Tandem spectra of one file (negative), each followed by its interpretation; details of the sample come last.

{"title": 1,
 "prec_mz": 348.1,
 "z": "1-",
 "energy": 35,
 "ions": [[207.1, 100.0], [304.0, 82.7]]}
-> [M-H]- of C16H19N3O4S; a weak lead is Ampicillin, CC1(C)SC2C(NC(=O)C(N)c3ccccc3)C(=O)N2C1C(=O)O or something close to it. A better scan would help confirm this. Confidence 0.68. Observed at 10.1 min.
Possible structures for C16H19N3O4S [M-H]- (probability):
  Ampicillin, CC1(C)SC2C(NC(=O)C(N)c3ccccc3)C(=O)N2C1C(=O)O 68%
  Penicillin T, CC1(C)SC2C(NC(=O)Cc3ccc(N)cc3)C(=O)N2C1C(=O)O 3%
  something else 29%

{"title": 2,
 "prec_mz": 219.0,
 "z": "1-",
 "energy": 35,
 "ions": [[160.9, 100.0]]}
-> Ion formula C8H5Cl2O3-; adduct and structure open. A better scan would help confirm this. Observed at 10.1 min.

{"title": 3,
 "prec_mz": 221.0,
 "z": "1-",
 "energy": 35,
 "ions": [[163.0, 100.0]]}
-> Ion formula C8H5Cl2O3-; adduct and structure open. The selected precursor is its M+2 isotope peak. Observed at 10.1 min.

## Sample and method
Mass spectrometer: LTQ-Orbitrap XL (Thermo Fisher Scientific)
Sample metadata: blank or medium control
Title: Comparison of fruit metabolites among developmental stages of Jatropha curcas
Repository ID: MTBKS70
